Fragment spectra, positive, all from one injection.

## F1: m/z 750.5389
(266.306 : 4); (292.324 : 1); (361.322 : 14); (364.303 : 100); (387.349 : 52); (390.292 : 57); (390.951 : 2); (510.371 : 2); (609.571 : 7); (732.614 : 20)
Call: Tentative composition C43H77NO7P+. Observed at 3343 s.
Peak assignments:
387.349: C26H45NO+•

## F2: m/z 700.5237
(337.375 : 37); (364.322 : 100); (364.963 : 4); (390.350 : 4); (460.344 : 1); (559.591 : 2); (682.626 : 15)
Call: Ion formula C39H75NO7P+; adduct and structure open. This scan alone may not settle the call. Observed at 3338 s.

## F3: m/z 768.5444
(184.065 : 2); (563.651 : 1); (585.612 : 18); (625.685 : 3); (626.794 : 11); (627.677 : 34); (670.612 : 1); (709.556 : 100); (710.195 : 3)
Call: Tentative composition C41H80NNaO8P+. This scan alone may not settle the call. Observed at 3232 s.

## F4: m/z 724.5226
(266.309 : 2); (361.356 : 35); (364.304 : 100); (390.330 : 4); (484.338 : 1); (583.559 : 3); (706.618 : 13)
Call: Tentative composition C41H75NO7P+. This scan alone may not settle the call. Observed at 3299 s.

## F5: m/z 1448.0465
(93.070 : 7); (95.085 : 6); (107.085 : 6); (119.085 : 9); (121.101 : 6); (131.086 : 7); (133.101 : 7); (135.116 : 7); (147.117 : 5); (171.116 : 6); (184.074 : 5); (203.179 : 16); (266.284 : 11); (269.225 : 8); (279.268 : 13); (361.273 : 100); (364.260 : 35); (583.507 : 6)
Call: Tentatively the lipid PE O-36:5 (C41H74NO7P, [2M+H]+). Another ion of the same compound would help confirm this. Observed at 3322 s.
Peak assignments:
93.070: C7H9+
95.085: C7H11+
107.085: C8H11+
119.085: C9H11+
121.101: C9H13+
131.086: C10H11+
133.101: C10H13+
135.116: C10H15+
147.117: C11H15+
171.116: C13H15+
184.074: C12H10NO+
203.179: C15H23+
266.284: C18H36N+
269.225: C20H29+
279.268: C19H35O+
361.273: C23H37O3+
364.260: C18H39NO4P+

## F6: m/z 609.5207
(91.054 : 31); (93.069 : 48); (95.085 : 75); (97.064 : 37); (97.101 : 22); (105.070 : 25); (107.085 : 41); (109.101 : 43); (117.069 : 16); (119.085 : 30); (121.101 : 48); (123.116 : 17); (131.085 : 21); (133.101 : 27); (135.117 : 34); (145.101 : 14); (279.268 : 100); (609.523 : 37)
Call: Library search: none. Ranked ion formulas (unconfirmed): C41H69O3+, score 0.86. The first would be C41H68O3 as [M+H]+. Under C41H69O3+: fragments: 279.268 C19H35O+, 145.101 C11H13+, 135.117 C10H15+, 133.101 C10H13+, 131.085 C10H11+, 123.116 C9H15+, 121.101 C9H13+, 119.085 C9H11+, 117.069 C9H9+, 109.101 C8H13+, 107.085 C8H11+, 105.070 C8H9+, 97.101 C7H13+, 97.064 C6H9O+, 95.085 C7H11+, 93.069 C7H9+, 91.054 C7H7+. Observed at 3347 s.

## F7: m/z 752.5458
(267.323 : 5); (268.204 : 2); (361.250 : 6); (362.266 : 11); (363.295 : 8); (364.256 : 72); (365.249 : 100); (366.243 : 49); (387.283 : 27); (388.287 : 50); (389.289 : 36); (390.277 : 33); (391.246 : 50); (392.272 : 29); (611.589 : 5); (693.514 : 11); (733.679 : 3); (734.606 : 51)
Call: Ion formula C43H77NO7P+; adduct and structure open. Class: Glycerophospholipids. The selected precursor is its M+2 isotope peak. Observed at 3340 s.

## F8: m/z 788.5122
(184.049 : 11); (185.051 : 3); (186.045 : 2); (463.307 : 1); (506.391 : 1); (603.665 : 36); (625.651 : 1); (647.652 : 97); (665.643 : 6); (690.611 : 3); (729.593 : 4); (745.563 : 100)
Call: Tentative composition C43H76NNaO8P+. This scan alone may not settle the call. Some main peaks are unassigned, so the spectrum may be mixed. Observed at 3248 s.

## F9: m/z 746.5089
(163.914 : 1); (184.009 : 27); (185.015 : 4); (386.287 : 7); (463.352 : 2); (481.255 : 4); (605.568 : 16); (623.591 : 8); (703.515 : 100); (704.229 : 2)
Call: Tentative composition C41H74NNaO7P+. This scan alone may not settle the call. Some main peaks are unassigned, so the spectrum may be mixed. Observed at 3334 s.

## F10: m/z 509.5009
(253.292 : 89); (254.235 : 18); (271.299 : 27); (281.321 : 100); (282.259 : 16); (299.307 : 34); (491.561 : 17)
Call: Ion formula C32H65N2O2+; adduct and structure open. This scan alone may not settle the call. Observed at 3256 s.

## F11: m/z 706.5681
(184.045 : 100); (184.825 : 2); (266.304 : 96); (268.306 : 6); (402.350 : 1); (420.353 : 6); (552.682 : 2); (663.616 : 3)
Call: Tentative composition C39H81NO7P+. This scan alone may not settle the call. Observed at 3329 s.

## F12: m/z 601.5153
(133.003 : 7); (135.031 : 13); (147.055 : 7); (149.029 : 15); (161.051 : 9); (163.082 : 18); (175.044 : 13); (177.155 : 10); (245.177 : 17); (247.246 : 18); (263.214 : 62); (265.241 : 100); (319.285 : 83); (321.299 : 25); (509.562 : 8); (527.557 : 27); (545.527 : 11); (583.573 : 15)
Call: Tentative composition C39H69O4+. This scan alone may not settle the call. Observed at 3262 s.

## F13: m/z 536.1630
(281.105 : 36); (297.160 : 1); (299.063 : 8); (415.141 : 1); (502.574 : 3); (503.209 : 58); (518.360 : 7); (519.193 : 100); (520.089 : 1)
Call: Likely siloxane background ion. This scan alone may not settle the call. Observed at 3333 s.

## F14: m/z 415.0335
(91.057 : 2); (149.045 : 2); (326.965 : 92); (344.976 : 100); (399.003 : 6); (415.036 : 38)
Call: Likely inorganic or metal-containing ion. Observed at 3336 s.

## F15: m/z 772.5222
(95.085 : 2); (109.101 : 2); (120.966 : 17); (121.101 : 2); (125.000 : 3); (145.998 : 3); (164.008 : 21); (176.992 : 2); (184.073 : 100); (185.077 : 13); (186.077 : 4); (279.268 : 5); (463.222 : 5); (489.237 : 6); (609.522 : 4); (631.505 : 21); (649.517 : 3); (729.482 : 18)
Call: Tentative composition C43H76NNaO7P+. Observed at 3351 s.
Peak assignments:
164.008: C2H8NNaO4P+
279.268: C19H35O+
489.237: C25H39NaO6P+
631.505: C41H68NaO3+
729.482: C41H71NaO7P+ (loss of C2H5N)

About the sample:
Source: Homo sapiens
Instrument: LTQ Orbitrap Velos
Time: 3 hours
Material: Calu-3 2B4 cells
Treatment: mock infection
Method: lipidomics, positive mode
Project: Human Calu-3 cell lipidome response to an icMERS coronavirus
